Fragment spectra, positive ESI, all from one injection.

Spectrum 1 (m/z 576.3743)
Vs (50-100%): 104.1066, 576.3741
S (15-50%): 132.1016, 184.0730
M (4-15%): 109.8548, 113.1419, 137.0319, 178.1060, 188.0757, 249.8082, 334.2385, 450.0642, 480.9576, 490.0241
Fragments with one fitting formula: 132.1016 C6H14NO2+, 104.1066 C5H14NO+. It comes off at 8.8 min.

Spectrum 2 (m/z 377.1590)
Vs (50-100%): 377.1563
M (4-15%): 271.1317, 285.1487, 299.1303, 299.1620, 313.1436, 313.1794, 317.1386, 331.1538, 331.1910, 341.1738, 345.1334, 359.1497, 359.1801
Likely formula C20H24O7 ([M+H]+, ion C20H25O7+). It comes off at 6.2 min.

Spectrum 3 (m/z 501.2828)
Vs (50-100%): 89.0594, 133.0852, 148.0514 [C9H8O2+•], 151.0752 [C9H11O2+], 325.2353 [C19H33O4+], 373.1964 [C20H30NaO5+]
S (15-50%): 95.0853 [C7H11+], 109.1009 [C8H13+], 124.9993, 125.0959 [C8H13O+], 137.0593 [C8H9O2+], 151.1119 [C10H15O+], 239.1058 [C16H15O2+], 465.2138
Ion formula probably C27H42NaO7+. A better scan would help confirm this. It comes off at 9.0 min.

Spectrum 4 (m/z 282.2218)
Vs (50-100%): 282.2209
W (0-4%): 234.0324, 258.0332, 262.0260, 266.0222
Ion formula probably C20H28N+. It comes off at 10.7 min.

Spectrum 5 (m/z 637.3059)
Vs (50-100%): 525.1788 [C25H35O8P2+], 581.2413 [C29H43O8P2+ loss of C4H8]
S (15-50%): 337.0229 [C11H15O8P2+], 393.0854 [C15H23O8P2+], 526.1822, 582.2444
M (4-15%): 147.1166 [C11H15+], 239.0463 [C11H12O4P+], 295.1089 [C15H20O4P+], 394.0881, 469.1164 [C21H27O8P2+], 637.3020 [precursor]
W (0-4%): 338.0263, 470.1196
Ion formula probably C33H51O8P2+. It comes off at 10.5 min.
Possible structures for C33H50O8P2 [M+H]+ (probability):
CC(C)(C)c1ccc(OP2(=O)OCC3(CO2)COP(=O)(Oc2ccc(C(C)(C)C)cc2C(C)(C)C)OC3)c(C(C)(C)C)c1, p=0.47
not listed, p=0.53

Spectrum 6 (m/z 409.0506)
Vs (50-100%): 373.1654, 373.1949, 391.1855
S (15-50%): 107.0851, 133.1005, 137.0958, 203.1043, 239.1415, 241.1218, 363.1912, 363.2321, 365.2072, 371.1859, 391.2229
Fragments with one fitting formula: 137.0958 C9H13O+, 133.1005 C10H13+, 107.0851 C8H11+. It comes off at 8.4 min.

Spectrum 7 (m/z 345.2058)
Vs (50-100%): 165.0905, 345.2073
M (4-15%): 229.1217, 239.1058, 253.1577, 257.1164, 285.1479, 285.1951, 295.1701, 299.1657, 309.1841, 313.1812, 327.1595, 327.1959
Candidate ion formulas, none certain: C21H29O4+ 0.89. The first would be C21H28O4 as [M+H]+. Assuming C21H29O4+: assigned ions: 309.1841 C21H25O2+, 285.1479 C18H21O3+, 257.1164 C16H17O3+, 253.1577 C18H21O+, 229.1217 C15H17O2+, 165.0905 C10H13O2+. Losses from the precursor: 2 H2O to 309.1841. It comes off at 7.9 min.

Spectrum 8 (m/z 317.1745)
Vs (50-100%): 317.1749 [precursor]
M (4-15%): 137.0591 [C8H9O2+], 159.1161 [C12H15+], 257.1523 [C17H21O2+ loss of C2H4O2], 261.1104 [C15H17O4+ loss of C4H8], 271.1684 [C18H23O2+ loss of CH2O2], 299.1645, 299.2009
W (0-4%): 161.0953 [C11H13O+], 229.1221 [C15H17O2+ loss of C4H8O2], 233.1168 [C14H17O3+ loss of C5H8O], 239.1427 [C17H19O+ loss of C2H6O3], 243.0995, 281.1537
The ion is C19H25O4+. It comes off at 8.1 min.

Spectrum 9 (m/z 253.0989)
Vs (50-100%): 211.0515 [C11H12ClO2+ loss of C3H6], 253.0988 [precursor]
M (4-15%): 151.0750 [C9H11O2+], 225.0674 [C12H14ClO2+ loss of C2H4]
W (0-4%): 97.0278 [C5H5O2+], 123.0799 [C8H11O+], 197.0803, 198.0439, 207.1372, 211.1114, 217.1217 [C14H17O2+ loss of HCl], 218.1301, 221.1169, 225.1270
Ion formula probably C14H18ClO2+. It comes off at 7.1 min.

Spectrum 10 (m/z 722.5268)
Vs (50-100%): 537.3106 [C33H46O4P+]
S (15-50%): 467.2325 [C28H36O4P+]
M (4-15%): 207.0042, 419.4322, 607.3875 [C38H56O4P+], 644.2489
W (0-4%): 113.0654, 159.8799, 207.0230, 212.7784, 397.1583, 476.1404, 534.1716, 606.0158
Ion formula probably C45H73NO4P+. This ion alone may not settle the call. It comes off at 13.0 min.

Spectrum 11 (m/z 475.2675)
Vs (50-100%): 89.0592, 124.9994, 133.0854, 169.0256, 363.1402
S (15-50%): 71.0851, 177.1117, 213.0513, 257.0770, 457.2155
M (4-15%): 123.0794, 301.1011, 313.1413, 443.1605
Fragments with one fitting formula: 133.0854 C6H13O3+, 89.0592 C4H9O2+, 71.0851 C5H11+. It comes off at 7.5 min.

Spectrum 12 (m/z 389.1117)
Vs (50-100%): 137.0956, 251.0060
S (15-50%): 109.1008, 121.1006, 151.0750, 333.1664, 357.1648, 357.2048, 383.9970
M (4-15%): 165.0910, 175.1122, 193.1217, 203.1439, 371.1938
Fragments with one fitting formula: 151.0750 C9H11O2+, 137.0956 C9H13O+, 121.1006 C9H13+, 109.1008 C8H13+. It comes off at 9.7 min.

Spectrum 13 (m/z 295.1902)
Vs (50-100%): 239.1266 [C13H19O4+ loss of C4H8], 295.1901 [precursor]
M (4-15%): 179.1061 [C11H15O2+], 193.1213 [C12H17O2+], 221.1166 [C13H17O3+ loss of C4H10O], 235.1691 [C15H23O2+ loss of C2H4O2], 263.1630 [C16H23O3+ loss of CH4O], 277.1798
W (0-4%): 133.1008 [C10H13+], 175.1118 [C12H15O+], 235.1481, 249.1637, 277.1571, 277.2165
Likely formula C17H26O4 ([M+H]+, ion C17H27O4+). It comes off at 9.3 min.
Possible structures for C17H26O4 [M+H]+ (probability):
CC(C)COC(=O)C1C2CC3C1OC(=O)C3(C)C2C(C)C, p=0.05
CC(C)COC(=O)C1C2CC3C(C(=O)OC31C)C2C(C)C, p=0.04
CC(C)CC12CCC3C(C)CCC4CC(=O)OC(O1)C43O2, p=0.04
not listed, p=0.87

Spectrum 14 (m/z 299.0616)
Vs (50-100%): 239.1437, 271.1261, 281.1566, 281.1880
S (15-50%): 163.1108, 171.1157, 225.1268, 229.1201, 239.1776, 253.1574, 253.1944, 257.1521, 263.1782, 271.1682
Not annotated. It comes off at 9.7 min.

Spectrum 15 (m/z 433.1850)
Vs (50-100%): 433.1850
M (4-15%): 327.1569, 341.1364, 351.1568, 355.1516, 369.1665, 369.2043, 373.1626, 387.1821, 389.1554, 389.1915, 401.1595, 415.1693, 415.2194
Ion formula probably C23H29O8+. It comes off at 6.1 min.

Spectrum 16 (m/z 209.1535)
Vs (50-100%): 209.1535 [precursor]
W (0-4%): 121.1009 [C9H13+ loss of C4H8O2], 135.0799 [C9H11O+ loss of C4H10O], 149.0595, 149.0956 [C10H13O+ loss of C3H8O], 153.0905 [C9H13O2+ loss of C4H8], 163.1110 [C11H15O+ loss of C2H6O], 167.0854, 167.1053 [C10H15O2+ loss of C3H6], 177.0906, 181.1013, 191.1059, 191.1422 [C13H19O+ loss of H2O], 194.1086
Likely formula C13H20O2 ([M+H]+, ion C13H21O2+). It comes off at 6.3 min.

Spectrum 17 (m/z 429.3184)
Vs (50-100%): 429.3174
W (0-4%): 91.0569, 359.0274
The ion is C22H46NaO6+. This ion alone may not settle the call. It comes off at 10.9 min.

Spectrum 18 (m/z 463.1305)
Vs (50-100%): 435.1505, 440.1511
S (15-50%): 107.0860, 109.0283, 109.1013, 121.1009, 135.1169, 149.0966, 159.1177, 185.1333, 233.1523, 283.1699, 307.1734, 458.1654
Fragments with one fitting formula: 121.1009 C9H13+, 109.0283 C6H5O2+. It comes off at 10.2 min.

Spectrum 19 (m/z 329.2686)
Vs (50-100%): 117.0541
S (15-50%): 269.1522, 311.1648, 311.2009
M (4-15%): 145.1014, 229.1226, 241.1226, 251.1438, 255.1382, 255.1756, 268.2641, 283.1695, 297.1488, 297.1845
Ion formula probably C19H37O4+. It comes off at 9.0 min.

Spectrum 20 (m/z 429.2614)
Vs (50-100%): 301.1400 [C16H22NaO4+], 429.2574 [precursor]
S (15-50%): 371.1606
M (4-15%): 107.0849 [C8H11+], 109.1007 [C8H13+], 145.1006 [C11H13+], 171.0044, 173.0955 [C12H13O+], 181.1205, 253.1591, 317.1342 [C16H22NaO5+], 359.0262, 397.2368
W (0-4%): 175.1118 [C12H15O+]
Ion formula probably C24H38NaO5+. It comes off at 10.3 min.

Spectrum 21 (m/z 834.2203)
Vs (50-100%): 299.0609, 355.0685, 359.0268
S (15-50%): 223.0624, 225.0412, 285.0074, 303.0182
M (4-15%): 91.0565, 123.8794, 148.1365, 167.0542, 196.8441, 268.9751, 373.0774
Reads as siloxane background ion. It comes off at 10.9 min.

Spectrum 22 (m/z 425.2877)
Vs (50-100%): 425.2834 [precursor]
M (4-15%): 95.0851 [C7H11+], 109.1006 [C8H13+], 123.0797 [C8H11O+], 123.1167 [C9H15+], 133.1005 [C10H13+], 150.1033 [C10H14O+•], 173.1322 [C13H17+], 231.1373 [C15H19O2+], 273.2201 [C19H29O+], 274.9064, 341.2465, 351.2333, 407.2924
Tentatively Span 40, CCCCCCCCCCCCCCCC(=O)OCC(O)C1OCC(O)C1O or a related isomer (C22H42O6, [M+Na]+). A better scan would help confirm this. It comes off at 10.6 min.
Possible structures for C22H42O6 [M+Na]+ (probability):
Span 40, CCCCCCCCCCCCCCCC(=O)OCC(O)C1OCC(O)C1O, p=0.54
not listed, p=0.46

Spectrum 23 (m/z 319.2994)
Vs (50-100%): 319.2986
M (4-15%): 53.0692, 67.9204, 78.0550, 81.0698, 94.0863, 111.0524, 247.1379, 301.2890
Ion formula probably C22H39O+. It comes off at 11.5 min.

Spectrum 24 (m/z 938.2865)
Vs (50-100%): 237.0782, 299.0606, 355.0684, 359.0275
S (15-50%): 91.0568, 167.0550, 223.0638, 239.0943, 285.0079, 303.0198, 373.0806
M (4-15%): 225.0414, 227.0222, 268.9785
Reads as siloxane background ion. It comes off at 13.0 min.

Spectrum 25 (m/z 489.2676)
Vs (50-100%): 489.2660 [precursor]
M (4-15%): 95.0851 [C7H11+], 109.1007 [C8H13+], 121.1009 [C9H13+], 151.0756 [C9H11O2+], 205.1217 [C13H17O2+], 231.0990, 233.1169 [C14H17O3+], 237.1272 [C17H17O+], 361.1579, 397.1990, 445.2166, 471.1944, 471.2328
Likely formula C22H42O10 ([M+Na]+, ion C22H42NaO10+). This ion alone may not settle the call. It comes off at 7.0 min.

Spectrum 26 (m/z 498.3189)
Vs (50-100%): 184.0727 [C5H15NO4P+]
S (15-50%): 104.1064 [C5H14NO+]
M (4-15%): 448.2813 [C22H43NO6P+ loss of CH6O2], 498.3192 [precursor]
W (0-4%): 86.0958, 258.1092
Tentatively the lipid LPC 15:0;O (C23H48NO8P, [M+H]+). It comes off at 8.4 min.

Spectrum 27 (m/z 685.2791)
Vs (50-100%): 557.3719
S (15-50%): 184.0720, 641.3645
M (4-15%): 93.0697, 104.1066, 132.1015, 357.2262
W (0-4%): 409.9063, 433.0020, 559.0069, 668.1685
Fragments with one fitting formula: 132.1015 C6H14NO2+, 104.1066 C5H14NO+. It comes off at 9.2 min.

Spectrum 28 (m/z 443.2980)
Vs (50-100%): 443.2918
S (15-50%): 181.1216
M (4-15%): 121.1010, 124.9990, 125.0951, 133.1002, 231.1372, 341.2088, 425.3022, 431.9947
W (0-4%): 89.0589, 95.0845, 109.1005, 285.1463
Candidate ion formulas, none certain: C22H44NaO7+ 0.13. Fragments with one fitting formula: 133.1002 C10H13+, 121.1010 C9H13+, 109.1005 C8H13+, 89.0589 C4H9O2+. It comes off at 9.8 min.

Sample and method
Source given for the study: environmental samples
Mass spectrometer: LTQ Orbitrap Elite
Study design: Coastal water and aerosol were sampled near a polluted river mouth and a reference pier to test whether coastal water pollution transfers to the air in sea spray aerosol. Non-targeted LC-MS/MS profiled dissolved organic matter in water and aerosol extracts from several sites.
Setting: surf zone
Material: seawater or river water
Method: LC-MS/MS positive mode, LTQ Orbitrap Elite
Extract: PPL solid-phase extraction
Latitude and longitude as deposited: 32.63 N, 117.14 W
Dataset: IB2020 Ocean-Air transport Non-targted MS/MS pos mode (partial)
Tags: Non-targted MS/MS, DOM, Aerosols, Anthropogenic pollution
